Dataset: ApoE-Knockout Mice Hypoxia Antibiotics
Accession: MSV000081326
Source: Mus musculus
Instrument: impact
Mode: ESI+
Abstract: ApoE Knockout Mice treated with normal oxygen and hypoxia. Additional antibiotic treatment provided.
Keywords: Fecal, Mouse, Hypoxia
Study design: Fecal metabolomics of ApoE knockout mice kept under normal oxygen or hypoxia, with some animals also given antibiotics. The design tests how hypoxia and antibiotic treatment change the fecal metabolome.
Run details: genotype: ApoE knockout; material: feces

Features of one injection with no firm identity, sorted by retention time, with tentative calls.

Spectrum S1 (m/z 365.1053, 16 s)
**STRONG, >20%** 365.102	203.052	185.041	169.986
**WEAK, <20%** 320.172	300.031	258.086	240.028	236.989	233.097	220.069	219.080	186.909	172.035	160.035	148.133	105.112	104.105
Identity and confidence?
The ion is C12H22NaO11+. A better scan would help confirm this. Confidence 0.97.
Peaks:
- 365.102 = C12H22NaO11+ precursor
- 203.052 = C6H12NaO6+
- 185.041 = C6H10NaO5+
- 172.035 = C7H8O5+•

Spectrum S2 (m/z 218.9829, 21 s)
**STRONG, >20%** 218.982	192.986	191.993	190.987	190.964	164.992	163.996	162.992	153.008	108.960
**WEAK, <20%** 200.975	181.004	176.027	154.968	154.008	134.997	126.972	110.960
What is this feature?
Likely inorganic or metal-containing ion. A better scan would help confirm this. Confidence 0.78.

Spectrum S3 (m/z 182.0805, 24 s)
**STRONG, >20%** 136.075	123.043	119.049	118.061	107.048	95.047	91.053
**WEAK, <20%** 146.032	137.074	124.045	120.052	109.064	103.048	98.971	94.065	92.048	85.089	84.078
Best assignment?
Likely Tyrosine, NC(Cc1ccc(O)cc1)C(=O)O (C9H11NO3, [M+H]+). Class: Carboxylic acids and derivatives. Confidence 0.85.
Peaks:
- 136.075 = C8H10NO+ tyrosine immonium
- 123.043 = C7H7O2+ (C2H5NO lost)
- 119.049 = C8H7O+ (CH5NO2 lost)
- 109.064 = C7H9O+ (C2H3NO2 lost)
- 107.048 = C7H7O+ hydroxybenzyl
- 94.065 = C6H8N+ (C3H4O3 lost)
- 91.053 = C7H7+ benzyl/tropylium
Structure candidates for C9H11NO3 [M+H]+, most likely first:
- Tyrosine, NC(Cc1ccc(O)cc1)C(=O)O: 0.85
- other: 0.15

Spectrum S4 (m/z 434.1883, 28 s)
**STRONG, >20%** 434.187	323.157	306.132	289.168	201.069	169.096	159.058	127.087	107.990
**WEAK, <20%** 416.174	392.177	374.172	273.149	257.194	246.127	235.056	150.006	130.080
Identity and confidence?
Tentative composition C17H32N5O4S2+. Confidence 0.53.
Peaks:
- 434.187 = C17H32N5O4S2+ precursor
- 392.177 = C15H30N5O3S2+ (C2H2O lost)
- 289.168 = C12H25N4O2S+
- 169.096 = C8H13N2O2+
- 159.058 = C6H11N2OS+
- 127.087 = C6H11N2O+

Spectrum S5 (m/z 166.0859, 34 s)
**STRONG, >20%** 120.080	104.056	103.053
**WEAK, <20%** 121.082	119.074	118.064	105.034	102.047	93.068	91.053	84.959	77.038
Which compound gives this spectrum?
[M+H]+ of C9H11NO2; best candidate, uncertain: Phenylalanine, NC(Cc1ccccc1)C(=O)O. Confidence 0.66.
Peaks:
- 120.080 = C8H10N+ (CH2O2 lost)
- 118.064 = C8H8N+ (CH4O2 lost)
- 103.053 = C8H7+ (CH5NO2 lost)
- 91.053 = C7H7+ (C2H5NO2 lost)
- 77.038 = C6H5+ (C3H7NO2 lost)
Structure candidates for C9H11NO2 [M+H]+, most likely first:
- Phenylalanine, NC(Cc1ccccc1)C(=O)O: 0.66
- other: 0.34

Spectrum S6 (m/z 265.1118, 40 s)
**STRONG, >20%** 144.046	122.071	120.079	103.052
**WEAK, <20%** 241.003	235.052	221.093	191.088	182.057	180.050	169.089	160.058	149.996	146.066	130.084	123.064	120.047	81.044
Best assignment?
Tentative composition C12H17N4OS+. Class: Diazines. Confidence 0.89.
Peaks:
- 122.071 = C6H8N3+
- 120.079 = C8H10N+
- 120.047 = C4H10NOS+
- 81.044 = C4H5N2+

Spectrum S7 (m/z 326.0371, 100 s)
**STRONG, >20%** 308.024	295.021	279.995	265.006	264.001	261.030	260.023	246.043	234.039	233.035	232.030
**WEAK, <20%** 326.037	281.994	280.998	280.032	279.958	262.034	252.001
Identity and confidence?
Likely Urothion, CSc1c(C(O)CO)sc2nc3nc(N)[nH]c(=O)c3nc12 (C11H11N5O3S2, [M+H]+). Confidence 0.77.
Peaks:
- 326.037 = C11H12N5O3S2+ precursor
- 280.032 = C10H10N5OS2+ (CH2O2 lost)
- 279.995 = C9H6N5O2S2+ (C2H6O lost)
- 261.030 = C10H7N5O2S+•
- 260.023 = C10H6N5O2S+ (CH6OS lost)
- 252.001 = C10H8N2O2S2+•
- 246.043 = C10H8N5OS+ (CH4O2S lost)
- 233.035 = C9H7N5OS+•
Structure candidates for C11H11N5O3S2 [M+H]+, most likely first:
- Urothion, CSc1c(C(O)CO)sc2nc3nc(N)[nH]c(=O)c3nc12: 0.77
- other: 0.23

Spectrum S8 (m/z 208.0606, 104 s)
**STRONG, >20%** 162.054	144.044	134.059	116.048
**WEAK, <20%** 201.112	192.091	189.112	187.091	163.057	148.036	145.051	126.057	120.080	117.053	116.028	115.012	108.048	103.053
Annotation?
The ion is C10H10NO4+. A better scan would help confirm this. Confidence 0.97.
Peaks:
- 162.054 = C9H8NO2+ (CH2O2 lost)
- 144.044 = C9H6NO+ (CH2O2 + H2O lost)
- 134.059 = C8H8NO+ (C2H2O3 lost)
- 120.080 = C8H10N+ (C2O4 lost)
- 116.048 = C8H6N+ (C2H4O4 lost)
- 103.053 = C8H7+

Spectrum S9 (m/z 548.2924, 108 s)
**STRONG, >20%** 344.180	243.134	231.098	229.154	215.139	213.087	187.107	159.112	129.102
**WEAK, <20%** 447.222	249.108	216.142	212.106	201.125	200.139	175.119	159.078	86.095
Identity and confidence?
C23H42N5O10+; most likely C23H41N5O10 as [M+H]+. No structure assigned. A better scan would help confirm this. Confidence 0.87.
Peaks:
- 344.180 = C15H26N3O6+
- 229.154 = C11H21N2O3+
- 212.106 = C14H14NO+
- 201.125 = C12H15N3+•
- 200.139 = C9H18N3O2+
- 187.107 = C8H15N2O3+
- 159.112 = C7H15N2O2+
- 159.078 = C9H9N3+•
- 129.102 = C6H13N2O+
Structure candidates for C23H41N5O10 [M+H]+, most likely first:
- CC(C)CC(NC(=O)C(NC(=O)C(N)CO)C(C)C)C(=O)NC(CCC(=O)O)C(=O)NC(C(=O)O)C(C)O (in silico): 0.11
- other: 0.89

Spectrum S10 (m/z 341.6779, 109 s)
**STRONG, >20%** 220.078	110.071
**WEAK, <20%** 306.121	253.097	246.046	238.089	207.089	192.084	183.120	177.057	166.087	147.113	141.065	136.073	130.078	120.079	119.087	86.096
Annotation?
Small ions: 141.065 C6H9N2O2+, 110.071 C5H8N3+, 86.096 C5H12N+. Often a marker: 110.071 (histidine immonium); isomers are possible.

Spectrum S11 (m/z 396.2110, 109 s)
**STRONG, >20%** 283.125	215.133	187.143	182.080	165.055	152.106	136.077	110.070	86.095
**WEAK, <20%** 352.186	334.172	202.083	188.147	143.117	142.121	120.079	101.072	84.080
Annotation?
Tentative composition C19H30N3O6+. A better scan would help confirm this. Confidence 0.87.
Peaks:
- 352.186 = C17H26N3O5+ (C2H4O lost)
- 187.143 = C9H19N2O2+
- 182.080 = C9H12NO3+
- 152.106 = C9H14NO+
- 143.117 = C7H15N2O+
- 110.070 = C5H8N3+
- 86.095 = C5H12N+
- 84.080 = C5H10N+
Structure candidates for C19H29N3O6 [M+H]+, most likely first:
- Thr-Ile-Tyr, CCC(C)C(NC(=O)C(N)C(C)O)C(=O)NC(Cc1ccc(O)cc1)C(=O)O: 0.08
- Thr-Leu-Tyr, CC(C)CC(NC(=O)C(N)C(C)O)C(=O)NC(Cc1ccc(O)cc1)C(=O)O: 0.05
- Leu-Thr-Tyr, CC(C)CC(N)C(=O)NC(C(=O)NC(Cc1ccc(O)cc1)C(=O)O)C(C)O: 0.04
- other: 0.83

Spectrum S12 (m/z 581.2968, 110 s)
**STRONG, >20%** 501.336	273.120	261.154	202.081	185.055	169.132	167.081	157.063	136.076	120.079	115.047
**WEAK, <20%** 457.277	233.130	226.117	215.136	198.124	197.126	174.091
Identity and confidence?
Small ions: 167.081 C8H11N2O2+.

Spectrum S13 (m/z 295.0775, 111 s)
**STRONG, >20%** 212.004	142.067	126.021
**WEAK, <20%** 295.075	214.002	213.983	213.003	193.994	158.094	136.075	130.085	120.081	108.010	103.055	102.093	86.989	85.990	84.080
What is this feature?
C10H19N2O4S2+; most likely C10H18N2O4S2 as [M+H]+. No structure assigned. A better scan would help confirm this. Confidence 0.75.
Peaks:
- 295.075 = C10H19N2O4S2+ precursor
- 213.003 = C9H9O2S2+ (CH10N2O2 lost)
- 212.004 = C5H10NO4S2+ (C5H9N lost)
- 193.994 = C5H8NO3S2+
- 142.067 = C7H12NS+
- 136.075 = C8H10NO+
- 130.085 = C6H12NO2+
- 126.021 = C2H8NO3S+
- 120.081 = C8H10N+
- 108.010 = C2H6NO2S+
- 86.989 = C3H3OS+
- 84.080 = C5H10N+
Structure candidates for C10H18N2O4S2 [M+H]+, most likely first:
- CCC(C)C1=NC(C(=O)NCCS(=O)(=O)O)CS1: 0.34
- other: 0.66

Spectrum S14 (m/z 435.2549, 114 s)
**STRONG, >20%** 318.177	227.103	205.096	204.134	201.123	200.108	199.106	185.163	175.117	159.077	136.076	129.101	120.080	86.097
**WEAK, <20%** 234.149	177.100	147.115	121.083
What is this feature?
Small ions: 120.080 C8H10N+. Often a marker: 120.080 (phenylalanine immonium); isomers are possible.

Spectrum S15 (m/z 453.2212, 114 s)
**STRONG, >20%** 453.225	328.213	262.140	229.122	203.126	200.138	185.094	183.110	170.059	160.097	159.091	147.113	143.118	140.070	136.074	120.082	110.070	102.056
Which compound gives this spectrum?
Small ions: 159.091 C10H11N2+, 143.118 C7H15N2O+, 140.070 C7H10NO2+, 110.070 C5H8N3+. Often a marker: 159.091 (tryptophan immonium), 110.070 (histidine immonium); isomers are possible.
